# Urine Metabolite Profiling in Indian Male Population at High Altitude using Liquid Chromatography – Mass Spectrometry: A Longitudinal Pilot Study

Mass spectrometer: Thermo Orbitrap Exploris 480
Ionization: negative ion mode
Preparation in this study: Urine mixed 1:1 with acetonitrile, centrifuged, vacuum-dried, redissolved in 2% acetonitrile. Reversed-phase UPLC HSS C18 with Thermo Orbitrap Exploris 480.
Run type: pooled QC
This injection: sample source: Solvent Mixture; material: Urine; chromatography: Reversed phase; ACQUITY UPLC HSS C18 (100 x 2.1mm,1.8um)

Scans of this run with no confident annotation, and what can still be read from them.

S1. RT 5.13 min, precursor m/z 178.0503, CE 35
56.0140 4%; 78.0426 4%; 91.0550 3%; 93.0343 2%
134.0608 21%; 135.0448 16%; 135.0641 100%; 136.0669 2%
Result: Ion formula C9H8NO3-; adduct and structure open. Much of the strong signal is not assigned to this ion.

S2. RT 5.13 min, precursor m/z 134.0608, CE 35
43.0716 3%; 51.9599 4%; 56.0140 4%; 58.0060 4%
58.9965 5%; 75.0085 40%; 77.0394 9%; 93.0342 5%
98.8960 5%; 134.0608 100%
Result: Ion formula C8H8NO-; adduct and structure open. This scan alone may not settle the call.

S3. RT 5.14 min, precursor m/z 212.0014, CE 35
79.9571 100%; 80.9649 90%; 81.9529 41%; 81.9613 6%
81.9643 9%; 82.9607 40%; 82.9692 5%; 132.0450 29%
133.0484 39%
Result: Likely Indoxyl sulfate, O=S(=O)(O)Oc1c[nH]c2ccccc12 (C8H7NO4S, [M-H]-).
Peaks:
80.9649 HO3S- (loss of C8H5NO)
132.0450 C8H6NO- (*Oc1c[nH]c2ccccc12)
Structure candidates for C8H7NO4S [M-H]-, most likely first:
Indoxyl sulfate, O=S(=O)(O)Oc1c[nH]c2ccccc12, p=0.87
something else, p=0.13

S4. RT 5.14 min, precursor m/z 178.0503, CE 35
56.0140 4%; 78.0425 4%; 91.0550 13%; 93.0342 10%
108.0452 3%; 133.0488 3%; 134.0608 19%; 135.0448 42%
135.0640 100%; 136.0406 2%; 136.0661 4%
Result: Ion formula C9H8NO3-; adduct and structure open. Much of the strong signal is not assigned to this ion.

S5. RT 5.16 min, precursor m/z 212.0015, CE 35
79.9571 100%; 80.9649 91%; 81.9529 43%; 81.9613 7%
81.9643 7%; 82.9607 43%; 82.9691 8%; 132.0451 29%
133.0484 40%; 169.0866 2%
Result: Likely Indoxyl sulfate, O=S(=O)(O)Oc1c[nH]c2ccccc12 (C8H7NO4S, [M-H]-). Class: Organic sulfuric acids and derivatives.
Peaks:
80.9649 HO3S- (loss of C8H5NO)
132.0451 C8H6NO- (*Oc1c[nH]c2ccccc12)
Structure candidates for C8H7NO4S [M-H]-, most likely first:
Indoxyl sulfate, O=S(=O)(O)Oc1c[nH]c2ccccc12, p=0.87
something else, p=0.13

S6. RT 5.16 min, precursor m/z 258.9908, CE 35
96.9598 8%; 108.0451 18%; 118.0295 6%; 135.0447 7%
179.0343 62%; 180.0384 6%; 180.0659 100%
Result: Ion C9H7O7S-, likely [M-H]- of C9H8O7S; structure open. Much of the strong signal is not assigned to this ion.

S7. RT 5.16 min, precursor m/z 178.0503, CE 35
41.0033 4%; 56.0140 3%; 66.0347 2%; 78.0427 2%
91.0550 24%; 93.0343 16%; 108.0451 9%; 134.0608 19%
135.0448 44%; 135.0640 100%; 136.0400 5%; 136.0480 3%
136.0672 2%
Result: Ion formula C9H8NO3-; adduct and structure open.
Peaks:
91.0550 C7H7- (loss of C2HNO3)
93.0343 C6H5O- (loss of C3H3NO2)
108.0451 C6H6NO- (loss of C3H2O2)
134.0608 C8H8NO- (loss of CO2)
135.0448 C8H7O2- (loss of HNCO)
136.0400 C7H6NO2- (loss of C2H2O)

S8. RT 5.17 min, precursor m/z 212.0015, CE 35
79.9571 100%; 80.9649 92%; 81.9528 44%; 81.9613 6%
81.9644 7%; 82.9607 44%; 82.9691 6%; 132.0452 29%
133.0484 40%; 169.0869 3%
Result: Likely Indoxyl sulfate, O=S(=O)(O)Oc1c[nH]c2ccccc12 (C8H7NO4S, [M-H]-).
Peaks:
80.9649 HO3S- (loss of C8H5NO)
132.0452 C8H6NO- (*Oc1c[nH]c2ccccc12)
Structure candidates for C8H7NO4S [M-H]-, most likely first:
Indoxyl sulfate, O=S(=O)(O)Oc1c[nH]c2ccccc12, p=0.87
something else, p=0.13
